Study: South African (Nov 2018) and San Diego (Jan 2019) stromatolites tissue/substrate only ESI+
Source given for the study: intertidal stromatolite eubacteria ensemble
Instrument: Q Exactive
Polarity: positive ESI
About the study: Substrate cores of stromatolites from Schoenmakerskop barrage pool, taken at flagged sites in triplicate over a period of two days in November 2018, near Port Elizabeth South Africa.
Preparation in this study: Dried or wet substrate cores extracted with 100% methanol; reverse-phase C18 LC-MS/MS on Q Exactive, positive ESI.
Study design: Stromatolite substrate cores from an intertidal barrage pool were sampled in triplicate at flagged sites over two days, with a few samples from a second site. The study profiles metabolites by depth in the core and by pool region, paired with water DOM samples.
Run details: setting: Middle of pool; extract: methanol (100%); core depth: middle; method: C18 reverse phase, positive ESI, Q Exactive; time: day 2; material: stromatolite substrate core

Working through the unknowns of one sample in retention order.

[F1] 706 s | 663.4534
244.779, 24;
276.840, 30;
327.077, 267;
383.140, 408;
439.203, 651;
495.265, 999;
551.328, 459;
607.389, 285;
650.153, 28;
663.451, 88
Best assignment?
Likely Tris(2,4-di-tert-butylphenyl)phosphate, CC(C)(C)c1ccc(OP(=O)(Oc2ccc(C(C)(C)C)cc2C(C)(C)C)Oc2ccc(C(C)(C)C)cc2C(C)(C)C)c(C(C)(C)C)c1 (C42H63O4P, [M+H]+). Likely class: Organic phosphoric acids and derivatives. (p = 0.77).
Ranked candidates for C42H63O4P [M+H]+: Tris(2,4-di-tert-butylphenyl)phosphate, CC(C)(C)c1ccc(OP(=O)(Oc2ccc(C(C)(C)C)cc2C(C)(C)C)Oc2ccc(C(C)(C)C)cc2C(C)(C)C)c(C(C)(C)C)c1 0.77 | tris(3,5-ditert-butylphenyl) phosphate, CC(C)(C)c1cc(OP(=O)(Oc2cc(C(C)(C)C)cc(C(C)(C)C)c2)Oc2cc(C(C)(C)C)cc(C(C)(C)C)c2)cc(C(C)(C)C)c1 0.04 | something else 0.19
Peak assignments: 327.077 C18H16O4P+ | 383.140 C22H24O4P+ | 439.203 C26H32O4P+ | 495.265 C30H40O4P+ loss of C12H24 | 551.328 C34H48O4P+ loss of C8H16 | 607.389 C38H56O4P+ loss of C4H8 | 663.451 precursor

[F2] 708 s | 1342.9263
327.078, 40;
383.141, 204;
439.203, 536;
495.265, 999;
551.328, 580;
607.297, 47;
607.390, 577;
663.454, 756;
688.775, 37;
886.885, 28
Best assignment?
Composition C84H130NO8P2+; not identified further. This ion alone may not settle the call. Some main peaks are unassigned, so the spectrum may be mixed.

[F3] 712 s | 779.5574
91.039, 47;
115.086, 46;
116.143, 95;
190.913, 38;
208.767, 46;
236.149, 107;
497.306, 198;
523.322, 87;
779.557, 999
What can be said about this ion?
Ion formula probably C43H81NaO8P+. A better scan would help confirm this.

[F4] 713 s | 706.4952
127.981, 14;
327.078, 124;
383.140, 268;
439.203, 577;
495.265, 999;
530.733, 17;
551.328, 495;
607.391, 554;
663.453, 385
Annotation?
Ranked ion formulas (unconfirmed): C44H69NO4P+ (95% of fragment height).

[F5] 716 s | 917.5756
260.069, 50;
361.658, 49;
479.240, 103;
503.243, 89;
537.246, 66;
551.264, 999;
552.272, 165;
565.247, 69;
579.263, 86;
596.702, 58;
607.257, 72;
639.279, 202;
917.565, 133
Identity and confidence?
Ion formula probably C56H77N4O7+. (p = 0.68).
Ranked candidates for C56H76N4O7 [M+H]+: C=Cc1c(C)c2cc3nc(c4c5nc(cc6[nH]c(cc1[nH]2)c(C)c6CC)C(C)=C5C(=O)OC4(OC)C(=O)OC)C(CCC(=O)OCC=C(C)CCCC(C)CCCC(C)CCCC(C)C)C3C 0.17 | C=Cc1c2[nH]c(c1C)C=C1N=C(C(=C(O)C(=O)OC)C3=NC(=CC4=NC(=C2)C(C)=C4CC)C(C)=C3C(=O)OC)C(CCC(=O)OCC=C(C)CCCC(C)CCCC(C)CCCC(C)C)C1C 0.06 | something else 0.77
Peak assignments: 551.264 C33H35N4O4+ | 607.257 C35H35N4O6+ | 639.279 C36H39N4O7+

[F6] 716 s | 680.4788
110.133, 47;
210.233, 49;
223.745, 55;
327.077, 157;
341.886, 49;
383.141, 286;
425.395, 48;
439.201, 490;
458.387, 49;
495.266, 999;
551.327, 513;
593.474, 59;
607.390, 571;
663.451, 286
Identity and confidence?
Likely Tris(2,4-di-tert-butylphenyl)phosphate, CC(C)(C)c1ccc(OP(=O)(Oc2ccc(C(C)(C)C)cc2C(C)(C)C)Oc2ccc(C(C)(C)C)cc2C(C)(C)C)c(C(C)(C)C)c1 (C42H63O4P, [M+NH4]+). Likely class: Organic phosphoric acids and derivatives. (p = 0.83).
Ranked candidates for C42H63O4P [M+NH4]+: Tris(2,4-di-tert-butylphenyl)phosphate, CC(C)(C)c1ccc(OP(=O)(Oc2ccc(C(C)(C)C)cc2C(C)(C)C)Oc2ccc(C(C)(C)C)cc2C(C)(C)C)c(C(C)(C)C)c1 0.83 | something else 0.17
Peak assignments: 327.077 C18H16O4P+ | 383.141 C22H24O4P+ | 439.201 C26H32O4P+ | 495.266 C30H40O4P+ loss of C12H27N | 551.327 C34H48O4P+ loss of C8H19N | 607.390 C38H56O4P+ loss of C4H11N | 663.451 C42H64O4P+ loss of NH3

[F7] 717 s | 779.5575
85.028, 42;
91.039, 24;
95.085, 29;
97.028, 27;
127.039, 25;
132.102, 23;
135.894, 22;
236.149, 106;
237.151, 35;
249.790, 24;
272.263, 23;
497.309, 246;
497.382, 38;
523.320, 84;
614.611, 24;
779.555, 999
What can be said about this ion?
Ion formula probably C43H81NaO8P+. A better scan would help confirm this.

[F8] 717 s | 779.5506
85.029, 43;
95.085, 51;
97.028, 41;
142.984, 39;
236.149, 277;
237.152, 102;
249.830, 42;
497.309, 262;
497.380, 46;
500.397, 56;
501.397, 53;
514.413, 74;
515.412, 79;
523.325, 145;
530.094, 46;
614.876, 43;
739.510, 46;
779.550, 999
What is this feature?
Small ions: 95.085 C7H11+, 85.029 C4H5O2+.

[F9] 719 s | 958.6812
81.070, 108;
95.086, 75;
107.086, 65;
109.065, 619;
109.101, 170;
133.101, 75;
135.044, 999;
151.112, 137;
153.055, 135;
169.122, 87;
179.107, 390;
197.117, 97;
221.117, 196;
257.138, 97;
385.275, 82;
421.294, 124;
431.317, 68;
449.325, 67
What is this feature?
Small ions: 169.122 C10H17O2+, 153.055 C8H9O3+, 151.112 C10H15O+, 133.101 C10H13+, 109.101 C8H13+, 109.065 C7H9O+, 107.086 C8H11+, 95.086 C7H11+, 81.070 C6H9+.

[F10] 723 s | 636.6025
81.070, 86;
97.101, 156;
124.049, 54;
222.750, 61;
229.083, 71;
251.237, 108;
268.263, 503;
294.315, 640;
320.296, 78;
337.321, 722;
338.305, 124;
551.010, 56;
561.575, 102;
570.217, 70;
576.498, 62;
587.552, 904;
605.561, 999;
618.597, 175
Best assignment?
Losses from the precursor: CH5N to 605.561. Ranked ion formulas (unconfirmed): C39H78N3O3+ (73% of fragment height). The first would be C39H77N3O3 as [M+H]+. If C39H78N3O3+: fragment formulas: 605.561 C38H73N2O3+, 587.552 C38H71N2O2+, 338.305 C21H40NO2+, 337.321 C21H41N2O+, 320.296 C21H38NO+, 294.315 C20H40N+, 268.263 C17H34NO+, 251.237 C17H31O+, 97.101 C7H13+, 81.070 C6H9+.

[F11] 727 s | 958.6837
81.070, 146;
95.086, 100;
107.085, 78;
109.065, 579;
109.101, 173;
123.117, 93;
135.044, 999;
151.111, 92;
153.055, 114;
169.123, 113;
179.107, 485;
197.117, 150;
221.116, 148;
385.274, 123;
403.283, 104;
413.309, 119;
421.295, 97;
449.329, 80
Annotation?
Small ions: 169.123 C10H17O2+, 153.055 C8H9O3+, 123.117 C9H15+, 109.101 C8H13+, 109.065 C7H9O+, 107.085 C8H11+, 95.086 C7H11+, 81.070 C6H9+.

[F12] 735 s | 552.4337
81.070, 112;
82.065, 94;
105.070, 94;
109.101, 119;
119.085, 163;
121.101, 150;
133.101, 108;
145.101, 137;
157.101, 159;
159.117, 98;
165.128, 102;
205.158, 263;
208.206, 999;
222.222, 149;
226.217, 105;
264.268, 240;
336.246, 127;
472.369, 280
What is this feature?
Small ions: 165.128 C11H17O+, 159.117 C12H15+, 157.101 C12H13+, 145.101 C11H13+, 133.101 C10H13+, 119.085 C9H11+, 109.101 C8H13+, 105.070 C8H9+, 82.065 C5H8N+, 81.070 C6H9+.

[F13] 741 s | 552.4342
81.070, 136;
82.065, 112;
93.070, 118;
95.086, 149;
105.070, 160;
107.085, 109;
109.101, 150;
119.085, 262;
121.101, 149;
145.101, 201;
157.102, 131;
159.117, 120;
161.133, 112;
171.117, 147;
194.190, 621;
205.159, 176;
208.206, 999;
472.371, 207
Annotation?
Small ions: 171.117 C13H15+, 161.133 C12H17+, 159.117 C12H15+, 157.102 C12H13+, 145.101 C11H13+, 119.085 C9H11+, 109.101 C8H13+, 107.085 C8H11+, 105.070 C8H9+, 95.086 C7H11+, 93.070 C7H9+, 82.065 C5H8N+, 81.070 C6H9+.

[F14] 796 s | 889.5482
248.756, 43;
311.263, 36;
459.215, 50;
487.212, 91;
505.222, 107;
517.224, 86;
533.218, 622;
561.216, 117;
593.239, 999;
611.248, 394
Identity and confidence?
Likely formula C54H72N4O7 ([M+H]+, ion C54H73N4O7+). Likely class: Tetrapyrroles and derivatives. (p = 0.85).
Peak assignments: 517.224 C32H29N4O3+ | 533.218 C32H29N4O4+ | 561.216 C35H31NO6+• | 593.239 C34H33N4O6+ | 611.248 C34H35N4O7+

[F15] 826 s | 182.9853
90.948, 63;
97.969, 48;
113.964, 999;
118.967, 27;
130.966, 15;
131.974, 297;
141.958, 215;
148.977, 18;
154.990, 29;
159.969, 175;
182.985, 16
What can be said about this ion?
Likely inorganic or metal-containing ion. (p = 0.80)

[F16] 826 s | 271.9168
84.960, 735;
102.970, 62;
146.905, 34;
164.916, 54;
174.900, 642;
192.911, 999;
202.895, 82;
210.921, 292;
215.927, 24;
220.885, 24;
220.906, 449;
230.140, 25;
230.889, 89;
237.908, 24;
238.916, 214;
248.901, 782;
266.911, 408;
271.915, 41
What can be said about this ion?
Likely inorganic or metal-containing ion. (p = 0.80)

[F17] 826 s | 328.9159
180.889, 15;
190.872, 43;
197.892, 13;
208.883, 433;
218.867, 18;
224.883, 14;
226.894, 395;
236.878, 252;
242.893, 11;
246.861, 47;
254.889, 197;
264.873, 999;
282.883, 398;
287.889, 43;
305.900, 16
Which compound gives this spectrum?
Likely inorganic or metal-containing ion. (p = 0.80)

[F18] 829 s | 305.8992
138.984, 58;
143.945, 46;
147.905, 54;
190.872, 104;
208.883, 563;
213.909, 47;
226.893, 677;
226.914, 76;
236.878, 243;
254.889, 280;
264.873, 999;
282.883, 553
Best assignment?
Likely inorganic or metal-containing ion. (p = 0.80)

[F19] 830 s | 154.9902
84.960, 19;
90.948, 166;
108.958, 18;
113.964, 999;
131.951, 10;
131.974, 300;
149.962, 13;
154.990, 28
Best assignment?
Likely inorganic or metal-containing ion. (p = 0.80)

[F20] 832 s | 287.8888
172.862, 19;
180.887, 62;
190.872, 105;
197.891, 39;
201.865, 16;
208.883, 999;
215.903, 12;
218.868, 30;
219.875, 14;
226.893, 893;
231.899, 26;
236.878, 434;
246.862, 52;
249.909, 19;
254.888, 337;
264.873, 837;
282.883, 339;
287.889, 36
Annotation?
Likely inorganic or metal-containing ion. (p = 0.80)

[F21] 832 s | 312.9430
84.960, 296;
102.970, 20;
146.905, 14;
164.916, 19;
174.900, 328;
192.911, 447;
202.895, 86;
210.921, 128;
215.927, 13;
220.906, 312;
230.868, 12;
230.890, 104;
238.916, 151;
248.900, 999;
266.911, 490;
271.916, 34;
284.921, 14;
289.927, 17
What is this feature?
Likely inorganic or metal-containing ion. (p = 0.80)

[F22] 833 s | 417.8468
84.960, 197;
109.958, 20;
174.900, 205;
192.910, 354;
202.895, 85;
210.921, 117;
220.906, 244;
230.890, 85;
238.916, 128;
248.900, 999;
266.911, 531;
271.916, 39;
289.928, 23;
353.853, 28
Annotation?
Likely inorganic or metal-containing ion. (p = 0.80)

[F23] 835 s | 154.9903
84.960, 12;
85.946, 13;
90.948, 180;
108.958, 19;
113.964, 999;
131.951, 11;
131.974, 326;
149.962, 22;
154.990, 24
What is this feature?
Likely inorganic or metal-containing ion. (p = 0.80)

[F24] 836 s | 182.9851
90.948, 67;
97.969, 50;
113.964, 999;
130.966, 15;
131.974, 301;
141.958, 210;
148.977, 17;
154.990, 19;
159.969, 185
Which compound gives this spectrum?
Likely inorganic or metal-containing ion. (p = 0.80)

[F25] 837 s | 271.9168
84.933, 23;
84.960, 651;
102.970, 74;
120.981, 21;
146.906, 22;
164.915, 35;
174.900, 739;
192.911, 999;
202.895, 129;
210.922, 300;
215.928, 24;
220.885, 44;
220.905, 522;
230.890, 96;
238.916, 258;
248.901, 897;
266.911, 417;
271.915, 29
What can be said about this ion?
Likely inorganic or metal-containing ion. (p = 0.80)
